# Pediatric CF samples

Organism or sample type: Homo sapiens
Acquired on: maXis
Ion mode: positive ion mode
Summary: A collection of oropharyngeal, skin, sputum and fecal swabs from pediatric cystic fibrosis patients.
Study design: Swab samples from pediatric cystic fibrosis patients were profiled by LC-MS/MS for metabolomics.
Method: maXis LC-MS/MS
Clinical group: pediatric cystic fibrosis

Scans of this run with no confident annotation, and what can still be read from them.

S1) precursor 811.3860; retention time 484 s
497.2723: 100
809.5569: 22
498.2761: 19
337.1014: 19
184.0716: 16 (C9H12O4+•)
291.2331: 6
355.2752: 6
499.2789: 5
493.2498: 4 (C19H41O14+)
233.0746: 4
437.2636: 4
177.1122: 4
364.1984: 3
-> Likely formula C42H60O14 ([M+Na]+, ion C42H60NaO14+).

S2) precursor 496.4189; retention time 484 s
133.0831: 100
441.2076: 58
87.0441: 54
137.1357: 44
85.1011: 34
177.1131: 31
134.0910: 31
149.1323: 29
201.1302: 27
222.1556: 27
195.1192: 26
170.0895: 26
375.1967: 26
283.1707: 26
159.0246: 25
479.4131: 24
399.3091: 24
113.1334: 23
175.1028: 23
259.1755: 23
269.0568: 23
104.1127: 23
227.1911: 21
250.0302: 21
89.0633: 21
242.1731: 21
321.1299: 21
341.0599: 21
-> Tentative composition C26H58NO7+. Some main peaks are unassigned, so the spectrum may be mixed.

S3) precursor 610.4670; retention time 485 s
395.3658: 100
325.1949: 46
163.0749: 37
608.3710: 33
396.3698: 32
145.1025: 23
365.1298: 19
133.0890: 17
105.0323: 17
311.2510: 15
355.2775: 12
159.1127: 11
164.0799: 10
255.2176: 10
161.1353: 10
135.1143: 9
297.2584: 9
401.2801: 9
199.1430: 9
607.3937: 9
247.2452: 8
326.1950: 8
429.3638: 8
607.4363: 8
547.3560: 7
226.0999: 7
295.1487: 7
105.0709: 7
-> The ion is C35H64NO7+. This scan alone may not settle the call. Some main peaks are unassigned, so the spectrum may be mixed.

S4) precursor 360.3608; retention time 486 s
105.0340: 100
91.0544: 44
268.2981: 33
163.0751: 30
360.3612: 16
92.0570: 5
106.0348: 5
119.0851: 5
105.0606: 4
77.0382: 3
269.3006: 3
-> The ion is C25H46N+. Some main peaks are unassigned, so the spectrum may be mixed.

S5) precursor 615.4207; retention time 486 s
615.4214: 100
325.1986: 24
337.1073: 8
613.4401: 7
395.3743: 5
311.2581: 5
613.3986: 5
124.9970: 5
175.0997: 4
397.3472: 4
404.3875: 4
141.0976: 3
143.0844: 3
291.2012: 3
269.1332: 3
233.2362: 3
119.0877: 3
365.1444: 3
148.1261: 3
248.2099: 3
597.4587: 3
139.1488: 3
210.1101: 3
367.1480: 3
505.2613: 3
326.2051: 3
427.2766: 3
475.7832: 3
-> Tentative composition C35H60NaO7+. This scan alone may not settle the call.

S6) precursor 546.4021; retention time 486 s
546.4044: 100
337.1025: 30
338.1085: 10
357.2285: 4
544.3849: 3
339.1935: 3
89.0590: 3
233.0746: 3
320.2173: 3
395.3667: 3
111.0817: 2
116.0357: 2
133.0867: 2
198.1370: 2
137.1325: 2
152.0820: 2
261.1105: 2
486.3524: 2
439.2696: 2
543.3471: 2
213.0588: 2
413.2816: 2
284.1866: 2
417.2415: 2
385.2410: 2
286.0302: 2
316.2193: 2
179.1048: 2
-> Low-mass fragments fit 137.1325 C10H17+, 89.0590 C4H9O2+.

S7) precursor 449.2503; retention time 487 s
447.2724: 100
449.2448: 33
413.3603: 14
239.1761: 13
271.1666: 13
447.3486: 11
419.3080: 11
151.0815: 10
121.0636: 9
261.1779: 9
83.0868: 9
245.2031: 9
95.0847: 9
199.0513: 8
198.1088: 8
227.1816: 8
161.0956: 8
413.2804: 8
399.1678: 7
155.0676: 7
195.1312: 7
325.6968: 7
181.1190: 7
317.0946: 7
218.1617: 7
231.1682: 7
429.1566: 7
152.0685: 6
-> Tentative composition C23H38NaO7+. Another ion of the same compound would help confirm this. Some main peaks are unassigned, so the spectrum may be mixed.

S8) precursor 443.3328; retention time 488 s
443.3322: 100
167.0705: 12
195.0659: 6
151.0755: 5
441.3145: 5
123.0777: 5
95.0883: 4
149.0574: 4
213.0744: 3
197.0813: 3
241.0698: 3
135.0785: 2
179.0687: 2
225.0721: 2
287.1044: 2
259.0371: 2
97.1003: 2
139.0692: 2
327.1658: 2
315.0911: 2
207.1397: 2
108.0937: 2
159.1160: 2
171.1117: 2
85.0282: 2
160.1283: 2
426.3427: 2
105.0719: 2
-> Low-mass fragments fit 167.0705 C9H11O3+, 159.1160 C12H15+, 151.0755 C9H11O2+, 97.1003 C7H13+, 85.0282 C4H5O2+.

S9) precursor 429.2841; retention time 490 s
151.0753: 100 (C9H11O2+)
179.0700: 58 (C10H11O3+)
225.0762: 52 (C11H13O5+)
197.0796: 38 (C10H13O4+)
125.0951: 34 (C8H13O+)
207.0643: 21 (C11H11O4+)
125.0592: 20 (C7H9O2+)
152.0792: 20
135.0820: 14
161.0604: 14
180.0733: 12
107.0859: 9 (C8H11+)
121.0670: 9
133.0629: 9
153.0818: 9
109.0629: 8
427.2972: 7
429.2815: 7 (C23H41O7+ (precursor))
169.0882: 7
131.0865: 6
167.0792: 6
109.0294: 5
161.1413: 5
149.0619: 5
136.0809: 5
157.1046: 5
229.1583: 5 (C16H21O+)
95.0482: 5 (C6H7O+)
-> Likely formula C23H40O7 ([M+H]+, ion C23H41O7+).

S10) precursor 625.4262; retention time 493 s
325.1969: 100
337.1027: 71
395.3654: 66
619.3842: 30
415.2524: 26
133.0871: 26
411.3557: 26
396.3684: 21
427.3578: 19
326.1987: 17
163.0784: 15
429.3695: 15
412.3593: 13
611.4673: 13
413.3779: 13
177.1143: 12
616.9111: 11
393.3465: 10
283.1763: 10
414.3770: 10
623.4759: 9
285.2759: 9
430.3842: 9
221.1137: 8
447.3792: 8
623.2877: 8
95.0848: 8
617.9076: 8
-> Tentative composition C35H61O9+. This scan alone may not settle the call.

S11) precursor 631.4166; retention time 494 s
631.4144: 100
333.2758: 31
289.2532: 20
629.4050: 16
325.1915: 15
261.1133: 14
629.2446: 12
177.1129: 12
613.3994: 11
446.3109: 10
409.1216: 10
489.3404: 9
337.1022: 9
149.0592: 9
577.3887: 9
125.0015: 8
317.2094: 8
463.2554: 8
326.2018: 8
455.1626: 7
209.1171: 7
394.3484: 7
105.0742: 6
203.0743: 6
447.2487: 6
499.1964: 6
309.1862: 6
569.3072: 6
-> Tentative composition C35H60NaO8+. Another ion of the same compound would help confirm this.

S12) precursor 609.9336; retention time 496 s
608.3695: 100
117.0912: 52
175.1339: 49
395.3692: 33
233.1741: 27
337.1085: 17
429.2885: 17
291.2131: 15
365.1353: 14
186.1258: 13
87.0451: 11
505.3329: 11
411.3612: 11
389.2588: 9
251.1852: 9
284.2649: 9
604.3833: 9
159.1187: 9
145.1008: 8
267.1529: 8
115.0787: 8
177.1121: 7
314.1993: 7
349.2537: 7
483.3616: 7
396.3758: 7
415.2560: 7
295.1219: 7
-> Low-mass fragments fit 145.1008 C11H13+, 117.0912 C6H13O2+.

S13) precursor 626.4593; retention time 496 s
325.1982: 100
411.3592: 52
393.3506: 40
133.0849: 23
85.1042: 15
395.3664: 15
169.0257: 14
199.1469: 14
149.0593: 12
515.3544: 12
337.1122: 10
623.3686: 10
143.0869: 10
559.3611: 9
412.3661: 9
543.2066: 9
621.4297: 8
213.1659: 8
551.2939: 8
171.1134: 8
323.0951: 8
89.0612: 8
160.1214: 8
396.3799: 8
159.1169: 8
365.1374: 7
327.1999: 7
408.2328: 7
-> Tentative composition C35H64NO8+. This scan alone may not settle the call.

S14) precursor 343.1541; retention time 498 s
105.0341: 100 (C7H5O+)
163.0782: 37
106.0402: 22
110.9757: 8
135.0794: 8 (C9H11O+)
304.9573: 7
116.9881: 7
165.1466: 7
303.1924: 7
175.1146: 7
229.0783: 7
295.2073: 7
322.0781: 7
79.0548: 6 (C6H7+)
153.0010: 6
171.1160: 6 (C13H15+ (loss of C7H8O5))
219.0146: 6
117.0716: 6
119.0177: 5
146.9946: 5
341.1936: 5
-> Tentatively Di(propylene glycol) dibenzoate, CC(COCC(C)OC(=O)c1ccccc1)OC(=O)c1ccccc1 (C20H22O5, [M+H]+). This scan alone may not settle the call.
Ranked candidates for C20H22O5 [M+H]+: Di(propylene glycol) dibenzoate, CC(COCC(C)OC(=O)c1ccccc1)OC(=O)c1ccccc1: 53%; 3-(2-benzoyloxypropoxy)propyl benzoate, CC(COCCCOC(=O)c1ccccc1)OC(=O)c1ccccc1: 14%; 2-(2-benzoyloxypropoxy)propyl benzoate, CC(COC(=O)c1ccccc1)OCC(C)OC(=O)c1ccccc1: 11%; none of these: 22%

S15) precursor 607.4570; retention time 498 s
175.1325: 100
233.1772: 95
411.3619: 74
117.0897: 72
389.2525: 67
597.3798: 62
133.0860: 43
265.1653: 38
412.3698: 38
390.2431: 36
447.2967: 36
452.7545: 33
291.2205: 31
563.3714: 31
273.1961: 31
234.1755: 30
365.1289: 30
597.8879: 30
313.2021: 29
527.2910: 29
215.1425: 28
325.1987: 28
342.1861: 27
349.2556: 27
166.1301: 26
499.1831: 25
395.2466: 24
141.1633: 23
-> Tentative composition C36H63O7+. This scan alone may not settle the call.

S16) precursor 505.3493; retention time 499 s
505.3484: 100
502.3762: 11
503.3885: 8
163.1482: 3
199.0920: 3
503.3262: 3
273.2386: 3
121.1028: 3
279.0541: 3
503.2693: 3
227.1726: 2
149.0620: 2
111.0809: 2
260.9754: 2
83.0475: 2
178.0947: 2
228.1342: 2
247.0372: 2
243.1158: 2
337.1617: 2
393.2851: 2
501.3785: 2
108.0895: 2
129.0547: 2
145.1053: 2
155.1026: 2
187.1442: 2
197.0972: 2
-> Tentative composition C30H49O6+. This scan alone may not settle the call.

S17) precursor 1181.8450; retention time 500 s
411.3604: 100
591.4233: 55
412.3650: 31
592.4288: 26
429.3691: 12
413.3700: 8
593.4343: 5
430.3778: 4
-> The ion is C70H117O14+. Some main peaks are unassigned, so the spectrum may be mixed.

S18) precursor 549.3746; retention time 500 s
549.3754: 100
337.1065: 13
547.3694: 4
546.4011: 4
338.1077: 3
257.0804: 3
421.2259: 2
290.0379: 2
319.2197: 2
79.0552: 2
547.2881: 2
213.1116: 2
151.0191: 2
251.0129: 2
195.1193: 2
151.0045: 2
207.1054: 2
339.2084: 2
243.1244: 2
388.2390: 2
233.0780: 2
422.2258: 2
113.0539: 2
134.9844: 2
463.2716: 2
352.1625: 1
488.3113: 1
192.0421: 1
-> Tentative composition C30H54NaO7+. Another ion of the same compound would help confirm this.

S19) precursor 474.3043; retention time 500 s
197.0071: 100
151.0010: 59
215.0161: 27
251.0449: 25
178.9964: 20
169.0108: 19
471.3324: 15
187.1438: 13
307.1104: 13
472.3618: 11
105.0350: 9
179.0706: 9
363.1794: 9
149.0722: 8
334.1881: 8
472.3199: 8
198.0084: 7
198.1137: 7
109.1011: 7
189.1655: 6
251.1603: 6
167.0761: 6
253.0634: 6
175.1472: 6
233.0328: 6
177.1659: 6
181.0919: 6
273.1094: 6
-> Tentative composition C24H44NO8+. This scan alone may not settle the call. Some main peaks are unassigned, so the spectrum may be mixed.
